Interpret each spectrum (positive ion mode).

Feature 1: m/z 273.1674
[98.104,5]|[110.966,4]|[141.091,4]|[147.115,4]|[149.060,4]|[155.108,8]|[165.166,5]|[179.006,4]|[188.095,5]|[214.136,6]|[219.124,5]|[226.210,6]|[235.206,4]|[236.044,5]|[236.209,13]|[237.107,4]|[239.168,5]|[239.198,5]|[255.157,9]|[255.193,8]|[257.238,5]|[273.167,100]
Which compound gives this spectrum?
Neutral losses: H2O to 255.157. Formula: undetermined. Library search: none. tR 343 s.

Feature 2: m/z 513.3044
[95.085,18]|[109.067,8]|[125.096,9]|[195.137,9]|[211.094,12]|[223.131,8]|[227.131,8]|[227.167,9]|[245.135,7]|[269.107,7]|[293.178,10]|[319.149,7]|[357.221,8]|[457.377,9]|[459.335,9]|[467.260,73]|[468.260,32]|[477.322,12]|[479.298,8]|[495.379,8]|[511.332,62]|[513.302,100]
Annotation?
Neutral losses: C2H6O to 467.260. Small ions: 95.085 C7H11+. Formula: undetermined. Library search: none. tR 345 s.

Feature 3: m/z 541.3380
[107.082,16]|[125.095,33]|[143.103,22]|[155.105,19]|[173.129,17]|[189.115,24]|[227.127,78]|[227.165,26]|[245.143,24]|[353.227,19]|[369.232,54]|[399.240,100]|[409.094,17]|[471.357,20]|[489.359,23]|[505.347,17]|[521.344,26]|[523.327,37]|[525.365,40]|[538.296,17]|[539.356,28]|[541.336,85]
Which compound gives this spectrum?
Neutral losses: H2O to 523.327. Formula: undetermined. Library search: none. tR 345 s.

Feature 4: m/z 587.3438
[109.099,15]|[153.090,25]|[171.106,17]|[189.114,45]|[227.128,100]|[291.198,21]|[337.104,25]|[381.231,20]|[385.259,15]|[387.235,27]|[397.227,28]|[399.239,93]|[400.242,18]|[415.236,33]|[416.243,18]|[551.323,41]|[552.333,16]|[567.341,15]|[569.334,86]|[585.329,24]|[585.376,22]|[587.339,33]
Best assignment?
Neutral losses: H2O to 569.334, 2 H2O to 551.323. Formula candidates: C31H47N4O7+ (score 0.14, explains 85%). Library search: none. tR 349 s.

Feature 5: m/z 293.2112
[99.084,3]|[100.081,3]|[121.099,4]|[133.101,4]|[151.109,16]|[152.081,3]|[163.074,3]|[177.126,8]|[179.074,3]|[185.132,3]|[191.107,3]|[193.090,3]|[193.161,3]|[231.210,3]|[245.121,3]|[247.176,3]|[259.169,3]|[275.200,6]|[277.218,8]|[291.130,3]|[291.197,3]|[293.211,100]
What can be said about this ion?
Ion formula probably C18H29O3+. tR 351 s.

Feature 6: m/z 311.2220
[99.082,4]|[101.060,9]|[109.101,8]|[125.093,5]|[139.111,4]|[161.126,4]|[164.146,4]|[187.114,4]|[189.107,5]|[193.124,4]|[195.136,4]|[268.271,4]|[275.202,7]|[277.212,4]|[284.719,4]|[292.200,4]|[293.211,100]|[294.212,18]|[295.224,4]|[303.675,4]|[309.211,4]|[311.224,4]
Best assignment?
C18H31O4+; most likely C18H30O4 as [M+H]+. No structure assigned. tR 351 s.
Assigned peaks: 311.224 = C18H31O4+ (precursor) | 293.211 = C18H29O3+ (H2O lost) | 275.202 = C18H27O2+ (2 H2O lost) | 109.101 = C8H13+ | 101.060 = C5H9O2+

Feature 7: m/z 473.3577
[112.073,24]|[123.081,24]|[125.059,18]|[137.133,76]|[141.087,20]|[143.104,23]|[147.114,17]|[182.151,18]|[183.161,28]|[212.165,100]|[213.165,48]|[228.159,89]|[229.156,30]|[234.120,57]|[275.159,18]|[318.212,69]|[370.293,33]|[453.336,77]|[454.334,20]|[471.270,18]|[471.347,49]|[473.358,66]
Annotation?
Small ions: 137.133 C10H17+. Formula: undetermined. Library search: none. tR 352 s.

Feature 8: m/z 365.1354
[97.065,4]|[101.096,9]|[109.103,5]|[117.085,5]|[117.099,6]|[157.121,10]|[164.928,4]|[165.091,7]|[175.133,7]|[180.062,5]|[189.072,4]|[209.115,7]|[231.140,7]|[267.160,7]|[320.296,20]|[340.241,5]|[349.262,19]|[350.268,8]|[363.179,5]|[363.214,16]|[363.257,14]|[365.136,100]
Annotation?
Neutral losses: H3PO4 to 267.160. Formula: undetermined. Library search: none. tR 354 s.

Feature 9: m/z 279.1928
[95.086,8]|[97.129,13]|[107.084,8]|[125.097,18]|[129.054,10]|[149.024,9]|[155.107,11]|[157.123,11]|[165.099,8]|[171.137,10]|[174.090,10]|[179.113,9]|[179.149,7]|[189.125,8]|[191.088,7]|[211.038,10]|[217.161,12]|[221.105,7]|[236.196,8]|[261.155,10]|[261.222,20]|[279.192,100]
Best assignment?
Small ions: 157.123 C9H17O2+, 95.086 C7H11+. Formula: undetermined. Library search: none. tR 354 s.

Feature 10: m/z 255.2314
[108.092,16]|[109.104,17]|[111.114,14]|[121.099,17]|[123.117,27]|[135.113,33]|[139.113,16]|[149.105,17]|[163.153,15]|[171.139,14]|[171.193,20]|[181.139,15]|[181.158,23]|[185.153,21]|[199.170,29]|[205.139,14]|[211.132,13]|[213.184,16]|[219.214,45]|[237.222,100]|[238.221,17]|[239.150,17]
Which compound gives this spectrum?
Ion formula C16H31O2+; adduct and structure open. tR 357 s.

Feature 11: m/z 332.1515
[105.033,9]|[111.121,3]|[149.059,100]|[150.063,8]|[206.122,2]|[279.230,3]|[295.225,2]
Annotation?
Tentatively Diethylene glycol dibenzoate, O=C(OCCOCCOC(=O)c1ccccc1)c1ccccc1 (C18H18O5, [M+NH4]+). This scan alone may not settle the call. tR 358 s.
Candidates for C18H18O5 [M+NH4]+, with the chance of each: Diethylene glycol dibenzoate, O=C(OCCOCCOC(=O)c1ccccc1)c1ccccc1 (70%) | not listed (30%)
Assigned peaks: 149.059 = C9H9O2+ | 105.033 = C7H5O+

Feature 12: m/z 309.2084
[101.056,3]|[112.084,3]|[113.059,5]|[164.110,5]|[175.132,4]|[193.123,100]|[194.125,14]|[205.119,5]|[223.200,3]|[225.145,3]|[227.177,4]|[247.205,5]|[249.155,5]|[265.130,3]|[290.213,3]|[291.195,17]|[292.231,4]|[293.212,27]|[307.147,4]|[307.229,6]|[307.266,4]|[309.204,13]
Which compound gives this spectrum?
Ion formula probably C18H29O4+. This scan alone may not settle the call. tR 359 s.
Assigned peaks: 309.204 = C18H29O4+ (precursor) | 291.195 = C18H27O3+ (H2O lost) | 247.205 = C17H27O+ (CH2O3 lost) | 193.123 = C12H17O2+ | 113.059 = C6H9O2+

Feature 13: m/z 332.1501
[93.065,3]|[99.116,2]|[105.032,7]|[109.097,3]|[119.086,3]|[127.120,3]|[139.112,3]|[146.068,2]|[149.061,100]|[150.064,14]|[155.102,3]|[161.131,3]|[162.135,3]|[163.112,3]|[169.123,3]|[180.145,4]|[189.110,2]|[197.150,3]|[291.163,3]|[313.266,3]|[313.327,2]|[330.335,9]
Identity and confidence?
Ion formula C18H22NO5+; adduct and structure open. This scan alone may not settle the call. tR 363 s.
Assigned peaks: 149.061 = C9H9O2+

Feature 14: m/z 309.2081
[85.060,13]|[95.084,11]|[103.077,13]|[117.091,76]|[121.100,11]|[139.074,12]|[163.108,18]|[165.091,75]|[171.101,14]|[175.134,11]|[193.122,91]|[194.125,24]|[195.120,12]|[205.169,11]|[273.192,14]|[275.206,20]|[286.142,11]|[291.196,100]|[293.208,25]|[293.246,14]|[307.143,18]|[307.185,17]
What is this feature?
C18H29O4+; most likely C18H28O4 as [M+H]+. No structure assigned. This scan alone may not settle the call. tR 364 s.
Assigned peaks: 291.196 = C18H27O3+ (H2O lost) | 193.122 = C12H17O2+ | 171.101 = C9H15O3+ | 165.091 = C10H13O2+ | 121.100 = C9H13+ | 117.091 = C6H13O2+

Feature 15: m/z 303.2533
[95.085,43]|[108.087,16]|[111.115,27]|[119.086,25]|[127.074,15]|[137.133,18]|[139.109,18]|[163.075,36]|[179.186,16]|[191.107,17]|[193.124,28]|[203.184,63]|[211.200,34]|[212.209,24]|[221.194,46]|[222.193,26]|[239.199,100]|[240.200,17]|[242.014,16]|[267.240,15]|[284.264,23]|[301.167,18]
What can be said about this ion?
Ion formula C17H35O4+; adduct and structure open. Some main peaks are unassigned, so the spectrum may be mixed. tR 364 s.

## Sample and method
Species named by the depositors: Homo sapiens
Mass spectrometer: maXis
Preparation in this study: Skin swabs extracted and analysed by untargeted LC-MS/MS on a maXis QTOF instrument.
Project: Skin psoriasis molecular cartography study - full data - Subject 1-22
